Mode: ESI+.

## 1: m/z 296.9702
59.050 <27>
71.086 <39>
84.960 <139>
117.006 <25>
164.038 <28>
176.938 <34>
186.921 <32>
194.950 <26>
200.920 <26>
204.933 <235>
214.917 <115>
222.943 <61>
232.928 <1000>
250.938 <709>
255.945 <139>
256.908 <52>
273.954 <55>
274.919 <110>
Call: Reads as inorganic or metal-containing ion. Estimated probability 0.80. RT = 118 s

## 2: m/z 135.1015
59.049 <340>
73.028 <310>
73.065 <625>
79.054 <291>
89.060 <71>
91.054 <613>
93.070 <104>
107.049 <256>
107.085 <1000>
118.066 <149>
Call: Ion C6H15O3+, likely [M+H]+ of C6H14O3; structure open. RT = 124 s

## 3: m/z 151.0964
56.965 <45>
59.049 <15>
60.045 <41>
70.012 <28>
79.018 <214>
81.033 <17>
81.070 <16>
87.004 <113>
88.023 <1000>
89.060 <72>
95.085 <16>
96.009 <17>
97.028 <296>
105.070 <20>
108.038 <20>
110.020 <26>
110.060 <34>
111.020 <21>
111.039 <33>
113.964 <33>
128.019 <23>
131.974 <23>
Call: Best ion formula, uncertain: C6H15O4+. Much of the strong signal is not assigned to this ion. RT = 124 s

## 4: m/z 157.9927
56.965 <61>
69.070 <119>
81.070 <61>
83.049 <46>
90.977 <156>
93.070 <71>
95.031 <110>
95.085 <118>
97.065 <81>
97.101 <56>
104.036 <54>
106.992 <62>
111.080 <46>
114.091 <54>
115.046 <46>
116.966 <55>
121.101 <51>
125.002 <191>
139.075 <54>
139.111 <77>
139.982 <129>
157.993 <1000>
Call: Neutral losses: H2O to 139.982. RT = 116 s

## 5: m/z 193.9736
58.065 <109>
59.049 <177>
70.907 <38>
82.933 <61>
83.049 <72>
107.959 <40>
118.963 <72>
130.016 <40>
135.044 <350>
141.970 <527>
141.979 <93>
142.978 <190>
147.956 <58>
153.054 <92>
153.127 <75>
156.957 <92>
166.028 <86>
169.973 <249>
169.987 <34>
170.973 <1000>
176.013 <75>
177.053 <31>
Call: Unassigned. RT = 119 s

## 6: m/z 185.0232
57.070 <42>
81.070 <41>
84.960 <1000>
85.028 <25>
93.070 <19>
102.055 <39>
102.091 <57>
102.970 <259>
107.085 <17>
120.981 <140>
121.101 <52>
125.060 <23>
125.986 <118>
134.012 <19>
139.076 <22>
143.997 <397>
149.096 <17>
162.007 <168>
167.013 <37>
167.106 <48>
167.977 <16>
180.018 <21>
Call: Reads as calcium adduct ion (CaC5H9N2O3+). Estimated probability 0.93. RT = 124 s

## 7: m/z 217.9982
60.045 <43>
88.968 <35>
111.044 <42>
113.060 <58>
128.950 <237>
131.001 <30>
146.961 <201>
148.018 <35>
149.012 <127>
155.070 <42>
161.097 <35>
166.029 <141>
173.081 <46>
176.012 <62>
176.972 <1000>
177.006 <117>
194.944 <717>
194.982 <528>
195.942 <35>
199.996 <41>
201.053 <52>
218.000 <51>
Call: Reads as iron adduct ion (FeC5H10N2O4+). A better scan would help confirm this. Estimated probability 0.83. RT = 121 s

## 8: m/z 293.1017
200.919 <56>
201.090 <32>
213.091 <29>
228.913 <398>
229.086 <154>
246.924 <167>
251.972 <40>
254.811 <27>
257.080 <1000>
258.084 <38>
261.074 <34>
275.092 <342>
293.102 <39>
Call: Likely Altenuene, COc1cc(O)c2c(c1)C1=CC(O)C(O)CC1(C)OC2=O (C15H16O6, [M+H]+). Class: Benzopyrans. Estimated probability 0.81. RT = 123 s.
Peak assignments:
  m/z 229.086 C14H13O3+
  m/z 257.080 C15H13O4+
  m/z 275.092 C15H15O5+
  m/z 293.102 C15H17O6+ (precursor)
Ranked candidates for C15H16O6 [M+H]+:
  Altenuene, COc1cc(O)c2c(c1)C1=CC(O)C(O)CC1(C)OC2=O: 0.81
  none of these: 0.19

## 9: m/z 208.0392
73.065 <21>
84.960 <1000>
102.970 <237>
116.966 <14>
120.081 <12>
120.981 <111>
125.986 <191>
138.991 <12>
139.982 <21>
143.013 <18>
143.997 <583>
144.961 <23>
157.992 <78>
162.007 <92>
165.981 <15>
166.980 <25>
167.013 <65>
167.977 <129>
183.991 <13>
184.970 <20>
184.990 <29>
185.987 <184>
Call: Reads as calcium adduct ion (CaC7H10N3O2+). Estimated probability 0.63. RT = 120 s

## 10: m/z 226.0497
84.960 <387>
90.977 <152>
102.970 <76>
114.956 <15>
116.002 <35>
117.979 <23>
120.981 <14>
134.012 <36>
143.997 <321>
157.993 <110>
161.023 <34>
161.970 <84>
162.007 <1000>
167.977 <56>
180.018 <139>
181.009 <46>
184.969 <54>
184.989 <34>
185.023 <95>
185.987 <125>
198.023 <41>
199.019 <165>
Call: Reads as calcium adduct ion (CaC7H12N3O3+). A better scan would help confirm this. Estimated probability 0.77. RT = 119 s

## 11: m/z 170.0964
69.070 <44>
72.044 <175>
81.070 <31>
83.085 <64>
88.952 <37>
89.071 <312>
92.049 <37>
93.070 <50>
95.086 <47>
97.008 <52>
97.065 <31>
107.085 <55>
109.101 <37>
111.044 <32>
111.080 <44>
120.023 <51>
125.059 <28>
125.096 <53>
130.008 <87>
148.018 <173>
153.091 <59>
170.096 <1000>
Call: Best ion formula, uncertain: C12H12N+. RT = 114 s

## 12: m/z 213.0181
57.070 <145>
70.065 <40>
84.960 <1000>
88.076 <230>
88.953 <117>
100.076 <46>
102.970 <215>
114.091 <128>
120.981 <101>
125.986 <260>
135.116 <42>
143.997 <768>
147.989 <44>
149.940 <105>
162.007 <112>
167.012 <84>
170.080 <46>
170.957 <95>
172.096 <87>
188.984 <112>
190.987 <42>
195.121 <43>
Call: Reads as calcium adduct ion (CaC6H9N2O4+). Estimated probability 0.52. RT = 122 s

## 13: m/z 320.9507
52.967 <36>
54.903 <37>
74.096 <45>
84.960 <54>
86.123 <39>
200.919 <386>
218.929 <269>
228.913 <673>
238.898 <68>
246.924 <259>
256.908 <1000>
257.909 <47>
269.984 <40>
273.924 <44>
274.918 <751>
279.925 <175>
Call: Reads as inorganic or metal-containing ion. Estimated probability 0.80. RT = 123 s

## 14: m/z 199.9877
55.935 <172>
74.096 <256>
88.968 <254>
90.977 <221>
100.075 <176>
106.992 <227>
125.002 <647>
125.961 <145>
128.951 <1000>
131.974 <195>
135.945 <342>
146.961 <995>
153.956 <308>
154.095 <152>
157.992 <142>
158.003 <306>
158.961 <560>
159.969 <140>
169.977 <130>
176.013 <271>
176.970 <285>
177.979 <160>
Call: Reads as iron adduct ion (FeC5H8N2O3+). Estimated probability 0.95. RT = 122 s

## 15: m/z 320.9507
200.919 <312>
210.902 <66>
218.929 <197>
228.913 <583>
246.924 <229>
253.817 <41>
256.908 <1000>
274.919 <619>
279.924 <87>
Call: Reads as inorganic or metal-containing ion. Estimated probability 0.80. RT = 113 s

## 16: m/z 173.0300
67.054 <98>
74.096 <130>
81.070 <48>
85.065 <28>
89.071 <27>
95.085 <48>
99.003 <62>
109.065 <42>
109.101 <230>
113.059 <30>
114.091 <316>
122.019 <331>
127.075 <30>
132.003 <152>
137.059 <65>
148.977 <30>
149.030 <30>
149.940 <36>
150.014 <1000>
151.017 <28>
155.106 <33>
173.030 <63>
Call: Unassigned. RT = 120 s

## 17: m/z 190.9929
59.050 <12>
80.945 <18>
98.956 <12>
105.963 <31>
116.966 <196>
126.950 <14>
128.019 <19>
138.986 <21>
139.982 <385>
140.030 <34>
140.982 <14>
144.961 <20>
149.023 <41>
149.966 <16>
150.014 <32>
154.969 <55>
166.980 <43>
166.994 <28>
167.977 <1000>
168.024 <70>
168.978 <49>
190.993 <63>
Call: Reads as inorganic or metal-containing ion. Estimated probability 0.80. RT = 119 s

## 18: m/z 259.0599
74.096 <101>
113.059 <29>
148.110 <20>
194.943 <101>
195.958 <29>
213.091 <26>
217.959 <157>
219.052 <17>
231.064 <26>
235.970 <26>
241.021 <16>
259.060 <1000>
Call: Composition C14H11O5+; not identified further. A better scan would help confirm this. RT = 113 s

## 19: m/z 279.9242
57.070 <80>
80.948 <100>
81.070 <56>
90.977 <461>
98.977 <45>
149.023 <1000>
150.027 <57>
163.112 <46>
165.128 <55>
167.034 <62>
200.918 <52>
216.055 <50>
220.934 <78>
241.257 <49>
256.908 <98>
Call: By mass alone: 57.070 C4H9+. RT = 117 s

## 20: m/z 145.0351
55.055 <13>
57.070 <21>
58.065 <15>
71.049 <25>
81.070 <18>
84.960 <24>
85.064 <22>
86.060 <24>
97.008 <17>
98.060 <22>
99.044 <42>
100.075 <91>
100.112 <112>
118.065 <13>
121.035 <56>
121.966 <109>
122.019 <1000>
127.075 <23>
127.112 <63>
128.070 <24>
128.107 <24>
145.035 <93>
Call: Unassigned. RT = 124 s

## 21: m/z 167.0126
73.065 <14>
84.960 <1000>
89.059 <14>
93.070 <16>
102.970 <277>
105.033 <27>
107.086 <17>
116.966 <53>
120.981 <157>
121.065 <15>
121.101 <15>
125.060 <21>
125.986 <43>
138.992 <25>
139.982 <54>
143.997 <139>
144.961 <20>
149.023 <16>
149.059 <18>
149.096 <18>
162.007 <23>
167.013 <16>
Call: Reads as inorganic or metal-containing ion. Estimated probability 0.80. RT = 120 s

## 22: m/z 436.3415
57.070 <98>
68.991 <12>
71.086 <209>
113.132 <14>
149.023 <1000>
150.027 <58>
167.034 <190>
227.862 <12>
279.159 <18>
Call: Ion C26H46NO4+, likely [M+NH4]+ of C26H42O4; structure open. Class: Benzene and substituted derivatives. Estimated probability 0.93. RT = 114 s.
Peak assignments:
  m/z 57.070 C4H9+
  m/z 71.086 C5H11+
  m/z 149.023 C8H5O3+
  m/z 167.034 C8H7O4+
Ranked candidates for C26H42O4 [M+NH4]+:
  Dinonyl phthalate, CCCCCCCCCOC(=O)c1ccccc1C(=O)OCCCCCCCCC: 0.11
  Octyl decyl phthalate, CCCCCCCCCCOC(=O)c1ccccc1C(=O)OCCCCCCCC: 0.05
  1-O-heptyl 2-O-undecyl benzene-1,2-dicarboxylate, CCCCCCCCCCCOC(=O)c1ccccc1C(=O)OCCCCCCC: 0.04
  bis(2-ethylheptyl) benzene-1,2-dicarboxylate, CCCCCC(CC)COC(=O)c1ccccc1C(=O)OCC(CC)CCCCC: 0.03
  none of these: 0.77

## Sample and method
Mass spectrometer: Q Exactive
Run type: blank
Method: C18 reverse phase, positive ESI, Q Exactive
Dataset: Chemical and Genetic Fungal Diversity
